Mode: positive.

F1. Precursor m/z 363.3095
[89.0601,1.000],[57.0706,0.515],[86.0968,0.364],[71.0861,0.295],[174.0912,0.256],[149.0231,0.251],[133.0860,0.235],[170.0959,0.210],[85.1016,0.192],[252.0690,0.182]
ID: Small ions: 89.0601 C4H9O2+, 86.0968 C5H12N+, 85.1016 C6H13+, 71.0861 C5H11+, 57.0706 C4H9+. tR 1988 s.

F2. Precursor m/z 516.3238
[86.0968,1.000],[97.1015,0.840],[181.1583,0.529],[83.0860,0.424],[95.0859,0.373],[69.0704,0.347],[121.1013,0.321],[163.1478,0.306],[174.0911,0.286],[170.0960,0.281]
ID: Tentative formulas, best first: C37H42NO+ 0.20. Small ions: 170.0960 C12H12N+, 163.1478 C12H19+, 121.1013 C9H13+, 97.1015 C7H13+, 95.0859 C7H11+, 86.0968 C5H12N+, 83.0860 C6H11+, 69.0704 C5H9+. tR 1948 s.

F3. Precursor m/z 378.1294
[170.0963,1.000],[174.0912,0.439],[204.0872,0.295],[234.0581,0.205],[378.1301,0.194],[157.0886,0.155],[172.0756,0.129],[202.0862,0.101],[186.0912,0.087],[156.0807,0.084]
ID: Likely calcium adduct ion: CaC14H25N3O5Na+. Estimated probability 0.57. tR 2088 s.

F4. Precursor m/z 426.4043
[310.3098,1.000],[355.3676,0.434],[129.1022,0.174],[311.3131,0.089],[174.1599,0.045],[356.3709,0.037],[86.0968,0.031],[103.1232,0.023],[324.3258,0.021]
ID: Tentative formulas, best first: C25H52N3O2+ 0.49. tR 1953 s.

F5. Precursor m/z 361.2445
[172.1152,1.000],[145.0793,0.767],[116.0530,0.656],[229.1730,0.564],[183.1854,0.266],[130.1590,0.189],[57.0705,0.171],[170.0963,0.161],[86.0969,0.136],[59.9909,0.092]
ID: Small ions: 130.1590 C8H20N+, 86.0969 C5H12N+, 57.0705 C4H9+. tR 2090 s.

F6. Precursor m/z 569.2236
[170.0962,1.000] = C12H12N+,[169.0884,0.551] = C12H11N+•,[174.0910,0.516] = C11H12NO+,[84.0812,0.409] = C5H10N+,[186.0911,0.254] = C12H12NO+,[234.0579,0.218] = C12H12NO2S+,[184.0755,0.202],[201.0781,0.183] = C10H9N4O+,[172.0753,0.174] = C11H10NO+,[202.0858,0.144] = C12H12NO2+
ID: Tentatively CN(C)c1cccc2c(S(=O)(=O)NCCCCCNS(=O)(=O)c3cccc4c(N(C)C)cccc34)cccc12 (C29H36N4O4S2, [M+H]+). Class: Naphthalenes. Estimated probability 0.57. tR 2088 s.
Possible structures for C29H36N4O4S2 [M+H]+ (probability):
  CN(C)c1cccc2c(S(=O)(=O)NCCCCCNS(=O)(=O)c3cccc4c(N(C)C)cccc34)cccc12 57%
  CN(C)c1cccc2c(S(=O)(=O)N(CCCCCN)S(=O)(=O)c3cccc4c(N(C)C)cccc34)cccc12 7%
  something else 36%

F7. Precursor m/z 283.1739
[89.0601,1.000] = C4H9O2+,[133.0858,0.435] = C6H13O3+,[90.0342,0.409],[148.0503,0.217],[78.0343,0.060],[177.1119,0.057] = C8H17O4+,[195.0789,0.048],[65.0391,0.047] = C5H5+,[167.0729,0.046],[97.0651,0.040]
ID: Tentatively Hexaethylene glycol, OCCOCCOCCOCCOCCOCCO (C12H26O7, [M+H]+). Class: Organooxygen compounds. Estimated probability 0.58. tR 2090 s.
Possible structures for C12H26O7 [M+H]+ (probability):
  Hexaethylene glycol, OCCOCCOCCOCCOCCOCCO 58%
  something else 42%

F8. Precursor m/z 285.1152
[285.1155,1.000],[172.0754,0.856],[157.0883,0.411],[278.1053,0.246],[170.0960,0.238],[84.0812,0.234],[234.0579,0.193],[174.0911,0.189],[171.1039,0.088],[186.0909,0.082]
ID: Likely calcium adduct ion: CaC13H24NOCl+. Estimated probability 0.50. tR 1927 s.

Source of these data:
Source given for the study: environmental samples
Material: fracking fluid
Method: carboxylic derivatization
Data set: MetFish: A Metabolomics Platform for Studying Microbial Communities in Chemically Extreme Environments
